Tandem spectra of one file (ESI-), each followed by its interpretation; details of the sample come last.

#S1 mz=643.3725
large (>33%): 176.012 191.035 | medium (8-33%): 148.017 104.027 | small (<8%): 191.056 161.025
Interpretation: Formula candidates: C32H56N2O9P-, score 0.12. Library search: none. CE 27.5.

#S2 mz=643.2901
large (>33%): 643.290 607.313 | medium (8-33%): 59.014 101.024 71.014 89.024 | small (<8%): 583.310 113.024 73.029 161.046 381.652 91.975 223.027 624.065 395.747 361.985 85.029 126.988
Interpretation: Low-mass fragments fit 161.046 C6H9O5-, 113.024 C5H5O3-, 101.024 C4H5O3-, 89.024 C3H5O3-, 85.029 C4H5O2-, 73.029 C3H5O2-, 71.014 C3H3O2-, 59.014 C2H3O2-. No confident formula. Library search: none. CE 27.5.

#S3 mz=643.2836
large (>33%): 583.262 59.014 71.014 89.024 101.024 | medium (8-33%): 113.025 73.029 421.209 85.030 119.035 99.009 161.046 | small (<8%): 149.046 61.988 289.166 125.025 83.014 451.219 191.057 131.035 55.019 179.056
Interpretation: Tentatively C=CC(CCCCC)OC1OC(CO)C(O)C(O)C1OC1OC(COC2OCC(O)C(O)C2O)C(O)C(O)C1O or a related isomer (C25H44O15, [M+CH3COO]-). Estimated probability 0.50. CE 27.5.
Assigned peaks: 59.014 C2H3O2- | 71.014 C3H3O2- | 73.029 C3H5O2- | 83.014 C4H3O2- | 85.030 C4H5O2- | 89.024 C3H5O3- | 99.009 C4H3O3- | 101.024 C4H5O3- | 113.025 C5H5O3- | 119.035 C4H7O4- | 125.025 C6H5O3- | 131.035 C5H7O4- | 149.046 C5H9O5- | 161.046 C6H9O5- | 191.057 C7H11O6- | 289.166 C14H25O6- | 421.209 C19H33O10- | 451.219 C20H35O11- | 583.262 C25H43O15- (C2H4O2 lost)

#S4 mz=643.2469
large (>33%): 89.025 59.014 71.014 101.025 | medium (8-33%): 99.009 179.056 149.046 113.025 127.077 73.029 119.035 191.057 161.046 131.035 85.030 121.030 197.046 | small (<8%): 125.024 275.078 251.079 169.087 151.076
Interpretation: Low-mass fragments fit 169.087 C9H13O3-, 161.046 C6H9O5-, 149.046 C5H9O5-, 131.035 C5H7O4-, 127.077 C7H11O2-, 125.024 C6H5O3-, 119.035 C4H7O4-, 113.025 C5H5O3-, 101.025 C4H5O3-, 99.009 C4H3O3-, 89.025 C3H5O3-, 85.030 C4H5O2-, 73.029 C3H5O2-, 71.014 C3H3O2-, 59.014 C2H3O2-. Often a marker: 113.025 (hexuronic acid or hexose fragment), 89.025 (lactate); isomers are possible. Formula candidates: C27H39N4O14-, score 0.43; C26H43O18-, score 0.16. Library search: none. CE 27.5.

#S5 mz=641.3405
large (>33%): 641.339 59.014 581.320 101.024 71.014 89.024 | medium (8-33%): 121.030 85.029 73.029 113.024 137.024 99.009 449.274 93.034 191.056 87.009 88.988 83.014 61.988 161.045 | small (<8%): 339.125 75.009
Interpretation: Precursor loses C2H4O2 to 581.320. Low-mass fragments fit 161.045 C6H9O5-, 113.024 C5H5O3-, 101.024 C4H5O3-, 99.009 C4H3O3-, 93.034 C6H5O-, 89.024 C3H5O3-, 87.009 C3H3O3-, 85.029 C4H5O2-, 83.014 C4H3O2-, 75.009 C2H3O3-, 73.029 C3H5O2-, 71.014 C3H3O2-, 59.014 C2H3O2-. Often a marker: 113.024 (hexuronic acid or hexose fragment), 93.034 (phenolate), 89.024 (lactate); isomers are possible. No confident formula. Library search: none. CE 27.5.

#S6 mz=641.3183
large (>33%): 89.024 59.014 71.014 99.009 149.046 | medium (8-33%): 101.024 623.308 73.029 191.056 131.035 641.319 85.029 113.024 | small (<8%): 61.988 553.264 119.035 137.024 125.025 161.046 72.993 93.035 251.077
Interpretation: Tentative composition C32H49O13-. Estimated probability 0.78. CE 27.5.
Assigned peaks: 59.014 C2H3O2- | 71.014 C3H3O2- | 73.029 C3H5O2- | 85.029 C4H5O2- | 89.024 C3H5O3- | 99.009 C4H3O3- | 101.024 C4H5O3- | 113.024 C5H5O3- | 119.035 C4H7O4- | 125.025 C6H5O3- | 131.035 C5H7O4- | 137.024 C7H5O3- | 149.046 C5H9O5- | 161.046 C6H9O5- | 191.056 C7H11O6- | 553.264 C28H41O11- (C4H8O2 lost) | 623.308 C32H47O12- (H2O lost) | 641.319 C32H49O13- (precursor)

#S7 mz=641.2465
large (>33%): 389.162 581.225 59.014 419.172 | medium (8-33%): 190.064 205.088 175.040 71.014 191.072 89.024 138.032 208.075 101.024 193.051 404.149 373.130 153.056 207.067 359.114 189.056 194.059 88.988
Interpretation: Precursor loses C2H4O2 to 581.225. Low-mass fragments fit 153.056 C8H9O3-, 101.024 C4H5O3-, 89.024 C3H5O3-, 71.014 C3H3O2-, 59.014 C2H3O2-. Often a marker: 89.024 (lactate); isomers are possible. Formula candidates: C30H41O15-, score 0.32. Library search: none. CE 27.5.

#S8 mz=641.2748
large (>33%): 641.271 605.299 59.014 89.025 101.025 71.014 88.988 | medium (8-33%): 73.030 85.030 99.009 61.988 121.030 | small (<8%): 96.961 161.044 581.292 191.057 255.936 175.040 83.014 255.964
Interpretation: Precursor loses HCl to 605.299. Low-mass fragments fit 101.025 C4H5O3-, 99.009 C4H3O3-, 89.025 C3H5O3-, 85.030 C4H5O2-, 83.014 C4H3O2-, 73.030 C3H5O2-, 71.014 C3H3O2-, 59.014 C2H3O2-. Often a marker: 89.025 (lactate); isomers are possible. No confident formula. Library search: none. CE 27.5.

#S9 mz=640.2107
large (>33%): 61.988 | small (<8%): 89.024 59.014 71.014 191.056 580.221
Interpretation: Low-mass fragments fit 89.024 C3H5O3-, 59.014 C2H3O2-. No confident formula. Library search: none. CE 27.5.

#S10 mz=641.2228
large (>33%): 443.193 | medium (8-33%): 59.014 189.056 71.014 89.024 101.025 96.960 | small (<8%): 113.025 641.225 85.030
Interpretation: Formula candidates: C33H37O13-, score 0.72. The first would be C33H38O13 as [M-H]-. Under C33H37O13-: main product ions: 443.193 C21H31O10-, 189.056 C11H9O3-, 113.025 C5H5O3-, 101.025 C4H5O3-, 89.024 C3H5O3-, 71.014 C3H3O2-, 59.014 C2H3O2-. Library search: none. CE 27.5.

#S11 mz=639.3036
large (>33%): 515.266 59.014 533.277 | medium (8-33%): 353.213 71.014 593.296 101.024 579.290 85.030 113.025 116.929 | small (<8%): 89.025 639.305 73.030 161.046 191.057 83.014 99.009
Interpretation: Tentative composition C32H47O13-. Estimated probability 0.58. CE 27.5.
Assigned peaks: 59.014 C2H3O2- | 71.014 C3H3O2- | 73.030 C3H5O2- | 83.014 C4H3O2- | 85.030 C4H5O2- | 89.025 C3H5O3- | 101.024 C4H5O3- | 113.025 C5H5O3- | 161.046 C6H9O5- | 191.057 C7H11O6- | 353.213 C23H29O3- | 515.266 C29H39O8- | 533.277 C29H41O9- | 593.296 C31H45O11- (CH2O2 lost) | 639.305 C32H47O13- (precursor)

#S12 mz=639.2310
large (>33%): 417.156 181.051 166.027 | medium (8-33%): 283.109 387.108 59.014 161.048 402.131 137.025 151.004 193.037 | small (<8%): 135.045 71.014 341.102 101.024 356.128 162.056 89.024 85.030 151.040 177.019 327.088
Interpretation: Low-mass fragments fit 101.024 C4H5O3-, 71.014 C3H3O2-, 59.014 C2H3O2-. No confident formula. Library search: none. CE 27.5.

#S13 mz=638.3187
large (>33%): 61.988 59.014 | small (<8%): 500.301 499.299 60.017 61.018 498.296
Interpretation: Formula candidates: C32H48NO12-, score 0.62. Under C32H48NO12-: main product ions: 500.301 C29H42NO6-, 59.014 C2H3O2-. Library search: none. CE 27.5.

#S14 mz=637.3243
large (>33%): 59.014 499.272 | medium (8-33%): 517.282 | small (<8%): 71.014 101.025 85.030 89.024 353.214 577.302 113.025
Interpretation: Low-mass fragments fit 101.025 C4H5O3-, 71.014 C3H3O2-, 59.014 C2H3O2-. Formula candidates: C33H49O12-, score 0.28. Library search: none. CE 27.5.

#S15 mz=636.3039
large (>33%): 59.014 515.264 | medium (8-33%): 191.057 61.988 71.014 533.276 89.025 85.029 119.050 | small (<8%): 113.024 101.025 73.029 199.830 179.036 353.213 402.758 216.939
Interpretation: Low-mass fragments fit 113.024 C5H5O3-, 101.025 C4H5O3-, 89.025 C3H5O3-, 85.029 C4H5O2-, 73.029 C3H5O2-, 71.014 C3H3O2-, 59.014 C2H3O2-. Formula candidates: C32H46NO12-, score 0.14. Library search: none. CE 27.5.

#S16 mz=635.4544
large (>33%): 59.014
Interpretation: Low-mass fragments fit 59.014 C2H3O2-. Formula candidates: C38H59N4O4-, score 0.14; C37H63O8-, score 0.09. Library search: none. CE 27.5.

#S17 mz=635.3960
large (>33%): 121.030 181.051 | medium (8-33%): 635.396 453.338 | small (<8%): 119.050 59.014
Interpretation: Formula candidates: C39H55O7-, score 0.65. The first would be C39H56O7 as [M-H]-. Under C39H55O7-: main product ions: 453.338 C30H45O3-, 181.051 C9H9O4-, 121.030 C7H5O2-, 119.050 C8H7O-, 59.014 C2H3O2-. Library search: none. CE 27.5.

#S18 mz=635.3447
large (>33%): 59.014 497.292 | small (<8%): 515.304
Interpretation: Low-mass fragments fit 59.014 C2H3O2-. Formula candidates: C35H47N4O7-, score 0.23. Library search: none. CE 27.5.

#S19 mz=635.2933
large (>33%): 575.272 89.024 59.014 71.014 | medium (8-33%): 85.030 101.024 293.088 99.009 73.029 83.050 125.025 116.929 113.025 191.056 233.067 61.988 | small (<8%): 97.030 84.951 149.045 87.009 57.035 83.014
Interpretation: Precursor loses C2H4O2 to 575.272. Low-mass fragments fit 125.025 C6H5O3-, 113.025 C5H5O3-, 101.024 C4H5O3-, 99.009 C4H3O3-, 97.030 C5H5O2-, 89.024 C3H5O3-, 85.030 C4H5O2-, 83.050 C5H7O-, 73.029 C3H5O2-, 71.014 C3H3O2-, 59.014 C2H3O2-. Often a marker: 89.024 (lactate); isomers are possible. Formula candidates: C29H47O15-, score 0.34. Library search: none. CE 27.5.

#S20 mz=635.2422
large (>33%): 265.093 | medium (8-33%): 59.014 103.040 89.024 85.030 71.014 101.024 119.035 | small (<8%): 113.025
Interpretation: Low-mass fragments fit 119.035 C4H7O4-, 113.025 C5H5O3-, 103.040 C4H7O3-, 101.024 C4H5O3-, 89.024 C3H5O3-, 85.030 C4H5O2-, 71.014 C3H3O2-, 59.014 C2H3O2-. Often a marker: 89.024 (lactate); isomers are possible. Formula candidates: C35H40O9P-, score 0.34; C25H39N4O15-, score 0.13. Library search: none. CE 27.5.

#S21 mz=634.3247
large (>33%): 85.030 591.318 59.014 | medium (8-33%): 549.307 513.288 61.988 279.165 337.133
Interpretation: Precursor loses HNCO to 591.318. Low-mass fragments fit 85.030 C4H5O2-, 59.014 C2H3O2-. No confident formula. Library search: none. CE 27.5.

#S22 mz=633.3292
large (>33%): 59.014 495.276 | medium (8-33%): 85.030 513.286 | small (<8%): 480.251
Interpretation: Low-mass fragments fit 85.030 C4H5O2-, 59.014 C2H3O2-. Formula candidates: C35H45N4O7-, score 0.29. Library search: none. CE 27.5.

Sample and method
Species named by the depositors: Crataegus pinnatifida
Instrument: Q Exactive
Data set: Reference metabolome of Crataegus pinnatifida, several tissues, redundant spectra removed
